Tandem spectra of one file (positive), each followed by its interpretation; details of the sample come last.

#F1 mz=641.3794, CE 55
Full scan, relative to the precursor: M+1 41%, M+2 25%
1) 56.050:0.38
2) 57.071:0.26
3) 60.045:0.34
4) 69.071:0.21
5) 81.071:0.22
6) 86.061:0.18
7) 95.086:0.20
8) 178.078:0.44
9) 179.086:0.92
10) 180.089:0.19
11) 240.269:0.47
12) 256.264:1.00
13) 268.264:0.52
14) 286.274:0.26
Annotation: Low-mass fragments fit 95.086 C7H11+, 81.071 C6H9+, 69.071 C5H9+, 60.045 C2H6NO+, 56.050 C3H6N+. tR 466 s.

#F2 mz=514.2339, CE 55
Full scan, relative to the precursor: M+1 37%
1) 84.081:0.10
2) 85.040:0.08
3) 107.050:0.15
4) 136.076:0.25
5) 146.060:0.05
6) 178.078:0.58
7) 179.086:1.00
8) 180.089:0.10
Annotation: Low-mass fragments fit 136.076 C8H10NO+, 107.050 C7H7O+, 85.040 C3H5N2O+, 84.081 C5H10N+. Often a marker: 136.076 (tyrosine immonium); isomers are possible. tR 467 s.

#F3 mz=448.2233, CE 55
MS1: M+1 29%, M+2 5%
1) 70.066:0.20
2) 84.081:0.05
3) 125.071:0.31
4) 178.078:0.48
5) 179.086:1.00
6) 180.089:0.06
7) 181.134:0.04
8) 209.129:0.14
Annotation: Likely formula C26H29N3O4 ([M+H]+, ion C26H30N3O4+). tR 457 s.
Chance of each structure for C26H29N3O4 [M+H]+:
  O=C(NCCCCC1NC(=O)C2CCCN2C1=O)OCC1c2ccccc2-c2ccccc21 (in silico) (0.16)
  not listed (0.84)

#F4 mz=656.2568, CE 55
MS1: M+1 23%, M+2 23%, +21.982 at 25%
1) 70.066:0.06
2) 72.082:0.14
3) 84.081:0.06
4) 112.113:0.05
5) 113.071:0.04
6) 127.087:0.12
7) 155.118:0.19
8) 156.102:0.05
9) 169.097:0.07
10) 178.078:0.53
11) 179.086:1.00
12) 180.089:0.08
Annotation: Low-mass fragments fit 127.087 C6H11N2O+, 84.081 C5H10N+, 72.082 C4H10N+, 70.066 C4H8N+. tR 459 s.

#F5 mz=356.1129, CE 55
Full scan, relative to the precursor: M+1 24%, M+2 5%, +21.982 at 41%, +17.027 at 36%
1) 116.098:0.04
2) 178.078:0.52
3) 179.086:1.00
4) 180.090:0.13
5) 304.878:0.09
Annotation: Tentative composition C19H18NO6+. tR 469 s.

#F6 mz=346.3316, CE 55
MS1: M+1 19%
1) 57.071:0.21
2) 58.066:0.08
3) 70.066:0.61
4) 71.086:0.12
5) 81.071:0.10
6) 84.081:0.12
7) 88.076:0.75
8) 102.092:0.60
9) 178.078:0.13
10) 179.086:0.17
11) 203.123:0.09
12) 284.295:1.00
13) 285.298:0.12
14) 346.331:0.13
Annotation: The ion is C20H44NO3+. tR 462 s.

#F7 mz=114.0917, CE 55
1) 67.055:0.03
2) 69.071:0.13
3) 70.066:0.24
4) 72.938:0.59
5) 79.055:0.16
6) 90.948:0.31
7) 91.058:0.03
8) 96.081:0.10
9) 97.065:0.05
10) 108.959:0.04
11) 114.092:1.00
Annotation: Mass differences fit H2O to 96.081, H2O + NH3 to 79.055, CH3NO to 69.071. Likely formula C6H11NO ([M+H]+, ion C6H12NO+). tR 467 s.

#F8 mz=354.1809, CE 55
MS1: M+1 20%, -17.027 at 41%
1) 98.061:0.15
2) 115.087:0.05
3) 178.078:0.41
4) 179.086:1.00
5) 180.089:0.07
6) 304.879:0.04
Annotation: Tentative composition C20H24N3O3+. tR 463 s.
Chance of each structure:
  9H-fluoren-9-ylmethyl N-(4-isocyanatobutyl)carbamate, O=C=NCCCCNC(=O)OCC1c2ccccc2-c2ccccc21 as [M+NH4]+ (0.12)
  NC(=O)NCCCCNC(=O)OCC1c2ccccc2-c2ccccc21 as [M+H]+ (in silico) (0.07)
  not listed (0.81)

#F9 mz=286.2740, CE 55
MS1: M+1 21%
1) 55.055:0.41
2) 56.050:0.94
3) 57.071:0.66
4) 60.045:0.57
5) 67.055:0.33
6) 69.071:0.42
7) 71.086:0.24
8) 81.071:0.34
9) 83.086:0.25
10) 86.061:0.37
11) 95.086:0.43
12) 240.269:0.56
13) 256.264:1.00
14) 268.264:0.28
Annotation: Mass differences fit H2O to 268.264, CH2O to 256.264, CH2O2 to 240.269. The ion is C17H36NO2+. tR 459 s.

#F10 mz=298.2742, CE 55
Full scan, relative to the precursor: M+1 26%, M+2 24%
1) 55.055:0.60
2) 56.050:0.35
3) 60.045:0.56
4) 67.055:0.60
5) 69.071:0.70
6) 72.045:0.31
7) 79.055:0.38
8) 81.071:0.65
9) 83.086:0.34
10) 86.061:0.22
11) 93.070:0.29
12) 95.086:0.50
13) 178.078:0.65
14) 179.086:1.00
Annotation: The ion is C18H36NO2+. tR 470 s.

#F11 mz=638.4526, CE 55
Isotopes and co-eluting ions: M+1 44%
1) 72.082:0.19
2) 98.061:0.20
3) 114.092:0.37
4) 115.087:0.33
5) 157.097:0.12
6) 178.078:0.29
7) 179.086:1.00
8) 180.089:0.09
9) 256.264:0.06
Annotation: Low-mass fragments fit 157.097 C7H13N2O2+, 115.087 C5H11N2O+, 114.092 C6H12NO+, 98.061 C5H8NO+, 72.082 C4H10N+. tR 469 s.

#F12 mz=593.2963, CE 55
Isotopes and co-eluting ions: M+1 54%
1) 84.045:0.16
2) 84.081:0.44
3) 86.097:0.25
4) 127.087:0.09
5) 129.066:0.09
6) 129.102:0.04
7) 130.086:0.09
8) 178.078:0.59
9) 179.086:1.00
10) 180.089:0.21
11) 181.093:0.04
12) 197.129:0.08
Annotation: Low-mass fragments fit 129.066 C5H9N2O2+, 127.087 C6H11N2O+, 86.097 C5H12N+, 84.081 C5H10N+, 84.045 C4H6NO+. Often a marker: 86.097 (leucine or isoleucine immonium), 84.081 (lysine or pipecolate immonium), 84.045 (glutamate or glutamine fragment); isomers are possible. tR 462 s.

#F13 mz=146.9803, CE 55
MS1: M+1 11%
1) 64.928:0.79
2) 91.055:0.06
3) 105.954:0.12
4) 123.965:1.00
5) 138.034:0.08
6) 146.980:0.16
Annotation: Likely inorganic or metal-containing ion. tR 466 s.

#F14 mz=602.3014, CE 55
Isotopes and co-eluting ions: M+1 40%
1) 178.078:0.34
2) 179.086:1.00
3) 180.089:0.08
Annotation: No confident match or formula. tR 460 s.

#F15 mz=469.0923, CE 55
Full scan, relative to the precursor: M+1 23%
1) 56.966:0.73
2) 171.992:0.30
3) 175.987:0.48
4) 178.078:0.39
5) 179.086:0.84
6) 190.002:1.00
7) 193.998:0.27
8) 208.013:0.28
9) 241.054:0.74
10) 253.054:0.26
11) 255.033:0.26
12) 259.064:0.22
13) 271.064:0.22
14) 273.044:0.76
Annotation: Probably not a sample metabolite as such: calcium adduct ion, CaC15H27NO11S+. tR 470 s.

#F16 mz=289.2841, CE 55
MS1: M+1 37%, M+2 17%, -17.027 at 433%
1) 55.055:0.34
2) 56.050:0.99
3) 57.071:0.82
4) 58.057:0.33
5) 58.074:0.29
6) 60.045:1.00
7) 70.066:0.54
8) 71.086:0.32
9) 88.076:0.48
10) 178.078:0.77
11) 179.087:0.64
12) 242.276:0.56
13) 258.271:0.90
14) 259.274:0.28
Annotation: Tentative composition C16H37N2O2+. This ion alone may not settle the call. tR 457 s.

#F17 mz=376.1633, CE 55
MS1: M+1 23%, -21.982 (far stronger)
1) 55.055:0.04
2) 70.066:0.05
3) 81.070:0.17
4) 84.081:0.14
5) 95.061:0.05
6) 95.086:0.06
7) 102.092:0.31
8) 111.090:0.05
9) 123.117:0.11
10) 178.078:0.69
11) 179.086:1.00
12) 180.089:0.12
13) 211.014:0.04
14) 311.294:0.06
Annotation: Low-mass fragments fit 123.117 C9H15+, 102.092 C5H12NO+, 95.086 C7H11+, 84.081 C5H10N+, 81.070 C6H9+. Formula candidates: C20H23N3NaO3+, score 0.10. tR 456 s.

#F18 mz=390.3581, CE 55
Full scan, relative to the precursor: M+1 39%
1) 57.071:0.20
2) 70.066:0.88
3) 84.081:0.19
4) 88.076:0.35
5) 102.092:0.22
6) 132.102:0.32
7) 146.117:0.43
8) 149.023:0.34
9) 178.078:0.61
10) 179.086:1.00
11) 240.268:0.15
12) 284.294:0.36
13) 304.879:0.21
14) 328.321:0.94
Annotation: Likely formula C22H47NO4 ([M+H]+, ion C22H48NO4+). tR 464 s.

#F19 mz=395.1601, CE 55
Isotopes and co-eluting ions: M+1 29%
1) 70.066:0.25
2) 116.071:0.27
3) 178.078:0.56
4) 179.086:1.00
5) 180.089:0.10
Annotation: [M+H]+ of C22H22N2O5; a weak lead is O=C(NCC(=O)N1CCCC1C(=O)O)OCC1c2ccccc2-c2ccccc21 or something close to it. tR 461 s.
Chance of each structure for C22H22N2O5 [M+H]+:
  O=C(NCC(=O)N1CCCC1C(=O)O)OCC1c2ccccc2-c2ccccc21 (0.57)
  O=C(O)CN(C(=O)CNC(=O)OCC1c2ccccc2-c2ccccc21)C1CC1 (0.03)
  CN(C(=O)CNC(=O)OCC1c2ccccc2-c2ccccc21)C1(C(=O)O)CC1 (0.03)
  C=CCN(CC(=O)O)C(=O)CNC(=O)OCC1c2ccccc2-c2ccccc21 (0.03)
  not listed (0.34)

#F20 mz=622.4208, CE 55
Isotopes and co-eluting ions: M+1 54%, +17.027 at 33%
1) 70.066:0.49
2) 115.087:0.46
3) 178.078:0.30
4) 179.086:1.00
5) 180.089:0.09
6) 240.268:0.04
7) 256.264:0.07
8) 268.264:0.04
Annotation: Low-mass fragments fit 115.087 C5H11N2O+, 70.066 C4H8N+. Often a marker: 70.066 (proline immonium); isomers are possible. tR 465 s.

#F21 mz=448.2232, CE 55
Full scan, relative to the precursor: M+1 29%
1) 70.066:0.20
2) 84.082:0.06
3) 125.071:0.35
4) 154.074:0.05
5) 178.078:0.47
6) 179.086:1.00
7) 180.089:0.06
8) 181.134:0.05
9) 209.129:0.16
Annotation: Likely formula C26H29N3O4 ([M+H]+, ion C26H30N3O4+). tR 468 s.
Chance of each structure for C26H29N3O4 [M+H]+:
  O=C(NCCCCC1NC(=O)C2CCCN2C1=O)OCC1c2ccccc2-c2ccccc21 (in silico) (0.16)
  not listed (0.84)

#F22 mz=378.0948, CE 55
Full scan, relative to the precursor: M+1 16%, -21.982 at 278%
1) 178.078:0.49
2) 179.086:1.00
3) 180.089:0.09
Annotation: Likely formula C19H17NO6 ([M+Na]+, ion C19H17NNaO6+). Class: Fluorenes. This ion alone may not settle the call. tR 469 s.

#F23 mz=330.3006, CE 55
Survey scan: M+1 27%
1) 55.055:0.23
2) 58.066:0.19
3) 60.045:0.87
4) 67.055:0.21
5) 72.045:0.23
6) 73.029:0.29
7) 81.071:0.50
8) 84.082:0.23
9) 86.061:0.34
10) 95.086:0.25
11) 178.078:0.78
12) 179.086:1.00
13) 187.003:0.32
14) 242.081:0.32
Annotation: Likely formula C19H39NO3 ([M+H]+, ion C19H40NO3+). tR 457 s.

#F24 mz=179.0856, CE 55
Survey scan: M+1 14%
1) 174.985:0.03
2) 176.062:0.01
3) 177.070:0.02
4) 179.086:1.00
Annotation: The ion is C14H11+. Possibly formed in the source. tR 456 s.

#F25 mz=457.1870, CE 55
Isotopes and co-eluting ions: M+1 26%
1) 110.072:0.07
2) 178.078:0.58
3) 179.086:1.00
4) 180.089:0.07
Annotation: Tentative composition C26H25N4O4+. tR 460 s.
Chance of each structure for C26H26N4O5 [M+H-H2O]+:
  O=C(NC(Cc1cnc[nH]1)C(=O)N1CCCC1C(=O)O)OCC1c2ccccc2-c2ccccc21 (0.30)
  not listed (0.70)

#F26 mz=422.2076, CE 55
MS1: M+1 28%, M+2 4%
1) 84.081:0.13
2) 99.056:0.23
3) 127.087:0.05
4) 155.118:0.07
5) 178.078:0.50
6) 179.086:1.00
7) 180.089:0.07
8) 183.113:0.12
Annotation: Low-mass fragments fit 99.056 C4H7N2O+, 84.081 C5H10N+. tR 454 s.

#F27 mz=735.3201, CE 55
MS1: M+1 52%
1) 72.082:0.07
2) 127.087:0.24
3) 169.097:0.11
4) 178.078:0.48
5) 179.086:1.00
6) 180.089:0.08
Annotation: Low-mass fragments fit 127.087 C6H11N2O+, 72.082 C4H10N+. tR 454 s.

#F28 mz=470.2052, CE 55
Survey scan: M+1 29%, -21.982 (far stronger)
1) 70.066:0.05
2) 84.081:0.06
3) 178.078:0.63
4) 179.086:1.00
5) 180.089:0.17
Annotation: Likely formula C26H29N3O4 ([M+Na]+, ion C26H29N3NaO4+). This ion alone may not settle the call. tR 461 s.

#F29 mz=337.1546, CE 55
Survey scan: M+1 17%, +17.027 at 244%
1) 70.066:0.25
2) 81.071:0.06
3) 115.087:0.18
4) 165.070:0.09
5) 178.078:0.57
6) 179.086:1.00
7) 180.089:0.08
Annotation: Likely formula C20H20N2O3 ([M+H]+, ion C20H21N2O3+). tR 464 s.
Chance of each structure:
  O=C(NC1CCCNC1=O)OCC1c2ccccc2-c2ccccc21 as [M+H]+ (in silico) (0.16)
  NCCCC(NC(=O)OCC1c2ccccc2-c2ccccc21)C(=O)O as [M+H-H2O]+ (0.12)
  not listed (0.72)

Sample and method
Species: Bacteroides fragilis
Instrument: Thermo Q-Exactive HF
Preparation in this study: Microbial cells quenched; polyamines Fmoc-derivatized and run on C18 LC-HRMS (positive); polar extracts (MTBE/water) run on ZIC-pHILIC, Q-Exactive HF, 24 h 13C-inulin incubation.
Sample metadata: strain: ATCC 25285; method: Fmoc-derivatization-LC-HRMS; material: microbial cells; treatment: 13C-labelled inulin tracer; time: 24 h
Study: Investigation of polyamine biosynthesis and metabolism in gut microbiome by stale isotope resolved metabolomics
